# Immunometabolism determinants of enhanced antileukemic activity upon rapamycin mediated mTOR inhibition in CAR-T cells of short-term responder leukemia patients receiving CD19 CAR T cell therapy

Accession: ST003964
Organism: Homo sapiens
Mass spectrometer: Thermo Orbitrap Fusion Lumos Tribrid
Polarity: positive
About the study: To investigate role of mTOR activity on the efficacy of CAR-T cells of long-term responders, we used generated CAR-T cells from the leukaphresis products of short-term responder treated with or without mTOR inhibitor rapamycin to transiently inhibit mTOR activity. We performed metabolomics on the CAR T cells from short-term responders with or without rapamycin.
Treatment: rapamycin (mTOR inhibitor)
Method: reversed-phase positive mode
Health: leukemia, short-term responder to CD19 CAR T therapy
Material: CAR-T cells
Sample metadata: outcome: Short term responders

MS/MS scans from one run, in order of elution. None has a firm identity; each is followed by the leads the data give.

{"SpectrumId": "F1", "Pepmass": 311.1468, "ChargeState": "1+", "RtS": 992, "CollisionEnergy": 35, "masses": [69.0696, 95.0853, 97.0647, 99.0438, 107.0851, 109.1010, 111.0802, 121.1010, 123.0415, 123.0802, 137.0957, 179.0677, 237.1097, 253.1407], "heights": [3818, 5879, 4717, 3523, 3276, 6045, 4597, 3271, 6226, 10000, 3167, 5464, 4771, 4661], "annotation": ["C5H9+", "C7H11+", "C6H9O+", "C5H7O2+", "C8H11+", "C8H13+", "C7H11O+", "C9H13+", "C5H8NaO2+", "C8H11O+", "C9H13O+", "C8H12NaO3+", "C11H18NaO4+ loss of C3H6O2", "C12H22NaO4+ loss of C2H2O2"]}
Result: C14H24NaO6+; most likely C14H24O6 as [M+Na]+. No structure assigned. This scan alone may not settle the call. Confidence 0.81.

{"SpectrumId": "F2", "Pepmass": 336.2018, "ChargeState": "1+", "RtS": 993, "CollisionEnergy": 35, "masses": [55.0541, 69.0697, 95.0853, 97.0646, 99.0438, 101.0595, 109.0646, 109.1009, 111.0439, 115.0751, 123.0802, 125.0595, 164.1068, 169.0856], "heights": [1814, 1855, 3110, 10000, 3345, 6763, 3123, 1815, 2605, 5347, 7783, 2151, 1783, 1925], "annotation": ["C4H7+", "C5H9+", "C7H11+", "C6H9O+", "C5H7O2+", "C5H9O2+", "C7H9O+", "C8H13+", "C6H7O2+", "C6H11O2+", "C8H11O+", "C7H9O2+", "C10H14NO+", "C9H13O3+"]}
Result: C15H30NO7+; most likely C15H26O7 as [M+NH4]+. No structure assigned. Confidence 0.87.

{"SpectrumId": "F3", "Pepmass": 663.4528, "ChargeState": "1+", "RtS": 993, "CollisionEnergy": 35, "masses": [383.1402, 423.1718, 439.2028, 440.2058, 441.1817, 479.2339, 495.2653, 496.2687, 497.2445, 535.2968, 536.2991, 553.3081, 591.3591, 647.4219], "heights": [1218, 3206, 3152, 1333, 2015, 9487, 2065, 2810, 6387, 9800, 779, 749, 10000, 5737], "annotation": ["C22H24O4P+", "C25H28O4P+", "C26H32O4P+", "", "", "C29H36O4P+", "C30H40O4P+", "", "", "C33H44O4P+", "", "", "C37H52O4P+ loss of C5H12", "C41H60O4P+ loss of CH4"]}
Result: [M+H]+ of C42H63O4P, probably Tris(2,4-di-tert-butylphenyl)phosphate, CC(C)(C)c1ccc(OP(=O)(Oc2ccc(C(C)(C)C)cc2C(C)(C)C)Oc2ccc(C(C)(C)C)cc2C(C)(C)C)c(C(C)(C)C)c1. This scan alone may not settle the call. Confidence 0.77.
Ranked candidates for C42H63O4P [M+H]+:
Tris(2,4-di-tert-butylphenyl)phosphate, CC(C)(C)c1ccc(OP(=O)(Oc2ccc(C(C)(C)C)cc2C(C)(C)C)Oc2ccc(C(C)(C)C)cc2C(C)(C)C)c(C(C)(C)C)c1, p=77%
tris(3,5-ditert-butylphenyl) phosphate, CC(C)(C)c1cc(OP(=O)(Oc2cc(C(C)(C)C)cc(C(C)(C)C)c2)Oc2cc(C(C)(C)C)cc(C(C)(C)C)c2)cc(C(C)(C)C)c1, p=3%
none of these, p=20%
